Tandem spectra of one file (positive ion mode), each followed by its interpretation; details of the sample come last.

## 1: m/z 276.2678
strong (>30%): 276.2682 [precursor]
medium (5-30%): 91.0541 [C7H7+ loss of C12H27N] 184.2057 [C12H26N+ loss of C7H8]
weak (<5%): 58.0653 [C3H8N+] 92.0795 96.0893 207.8817 256.2194 272.7755
Result: Likely Benzyl-dimethyl-decylammonium, CCCCCCCCCC[N+](C)(C)Cc1ccccc1 or a close isomer (C19H34N, [M]+). Likely class: Benzene and substituted derivatives. Estimated probability 0.73. RT 13.5 min.
Possible structures for C19H34N [M]+ (probability): Benzyl-dimethyl-decylammonium, CCCCCCCCCC[N+](C)(C)Cc1ccccc1 (0.73) | something else (0.27)

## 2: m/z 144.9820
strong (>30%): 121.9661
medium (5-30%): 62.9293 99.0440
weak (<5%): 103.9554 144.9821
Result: Reads as inorganic or metal-containing ion. Estimated probability 0.80. RT 13.6 min.

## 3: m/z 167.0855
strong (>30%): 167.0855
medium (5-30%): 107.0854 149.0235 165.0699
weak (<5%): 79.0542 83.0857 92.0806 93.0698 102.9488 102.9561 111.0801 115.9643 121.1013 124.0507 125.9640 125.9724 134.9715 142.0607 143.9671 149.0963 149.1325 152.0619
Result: Ion formula probably C13H11+. RT 13.7 min.

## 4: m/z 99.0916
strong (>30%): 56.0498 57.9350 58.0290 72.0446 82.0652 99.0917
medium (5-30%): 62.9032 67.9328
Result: Likely formula C5H10N2 ([M+H]+, ion C5H11N2+). RT 14.9 min.

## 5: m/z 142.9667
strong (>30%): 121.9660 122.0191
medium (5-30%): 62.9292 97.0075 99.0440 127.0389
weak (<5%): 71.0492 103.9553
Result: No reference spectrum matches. No formula scored well. RT 18.1 min.

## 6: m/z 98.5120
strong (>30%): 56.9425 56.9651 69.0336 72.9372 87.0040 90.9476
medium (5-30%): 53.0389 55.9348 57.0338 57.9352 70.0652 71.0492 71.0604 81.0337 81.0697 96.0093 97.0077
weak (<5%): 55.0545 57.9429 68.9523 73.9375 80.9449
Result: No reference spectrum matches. No formula scored well. RT 19.5 min.

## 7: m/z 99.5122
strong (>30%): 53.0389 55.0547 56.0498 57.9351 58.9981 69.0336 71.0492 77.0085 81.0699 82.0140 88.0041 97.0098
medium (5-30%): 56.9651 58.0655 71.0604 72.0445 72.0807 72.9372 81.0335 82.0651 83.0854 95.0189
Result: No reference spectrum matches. No formula scored well. RT 19.5 min.

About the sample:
Species: Homo sapiens
Material: urine
Treatment: smokers
Method: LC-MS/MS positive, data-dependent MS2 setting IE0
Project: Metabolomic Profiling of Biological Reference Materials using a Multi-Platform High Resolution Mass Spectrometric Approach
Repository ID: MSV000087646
